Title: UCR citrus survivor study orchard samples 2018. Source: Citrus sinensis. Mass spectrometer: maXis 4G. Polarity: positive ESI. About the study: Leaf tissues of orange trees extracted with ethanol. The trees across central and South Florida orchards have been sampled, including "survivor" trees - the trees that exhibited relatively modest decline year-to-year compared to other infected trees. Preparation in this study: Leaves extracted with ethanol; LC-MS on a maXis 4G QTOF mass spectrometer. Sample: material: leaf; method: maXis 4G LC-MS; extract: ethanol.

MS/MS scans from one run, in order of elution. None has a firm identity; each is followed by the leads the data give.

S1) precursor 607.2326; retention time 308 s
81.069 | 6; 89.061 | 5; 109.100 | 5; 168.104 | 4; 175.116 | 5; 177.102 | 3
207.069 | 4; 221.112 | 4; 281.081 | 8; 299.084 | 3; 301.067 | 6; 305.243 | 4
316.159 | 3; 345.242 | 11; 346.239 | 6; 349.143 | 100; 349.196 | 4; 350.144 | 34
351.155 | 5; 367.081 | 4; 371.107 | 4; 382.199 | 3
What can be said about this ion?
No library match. Tentative formulas, best first: C29H39N2O10S+ (score 0.20, explains 80%).

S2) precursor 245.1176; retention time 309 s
108.972 | 3; 131.052 | 17; 141.067 | 2; 146.066 | 3; 159.044 | 5 C10H7O2+; 176.047 | 2
183.053 | 2; 183.088 | 2; 185.117 | 3; 187.045 | 3; 188.038 | 3; 189.054 | 54 C11H9O3+
190.059 | 6; 191.064 | 2; 201.055 | 4 C12H9O3+; 205.002 | 3; 213.091 | 3 C14H13O2+; 218.089 | 2
219.050 | 2; 229.091 | 3; 234.097 | 3; 245.118 | 100 precursor
What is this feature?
Tentatively Osthole, COc1ccc2ccc(=O)oc2c1CC=C(C)C (C15H16O3, [M+H]+). Class: Coumarins and derivatives.
Candidates, with the chance of each: 0.57 Osthole, COc1ccc2ccc(=O)oc2c1CC=C(C)C as [M+H]+; 0.08 7-methoxy-8-pent-2-enylchromen-2-one, CCC=CCc1c(OC)ccc2ccc(=O)oc12 as [M+H]+; 0.06 7-methoxy-8-(3-methylbut-3-enyl)chromen-2-one, C=C(C)CCc1c(OC)ccc2ccc(=O)oc12 as [M+H]+; 0.05 Osthol, COc1ccc2ccc(=O)oc2c1CCC(C)(C)O as [M+H-H2O]+; 0.24 not listed

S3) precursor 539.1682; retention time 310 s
127.038 | 2; 229.090 | 2; 260.102 | 2; 277.163 | 2; 278.180 | 2; 280.197 | 2
281.079 | 100 C15H14NaO4+; 282.082 | 23; 283.082 | 2; 287.059 | 2; 299.096 | 15; 300.093 | 2
321.172 | 2; 335.069 | 2; 349.141 | 3; 416.113 | 3; 434.108 | 2; 457.711 | 2
485.255 | 2; 503.297 | 2; 507.501 | 3; 519.208 | 2
Annotation?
Ion formula C30H28NaO8+; adduct and structure open. A better scan would help confirm this.
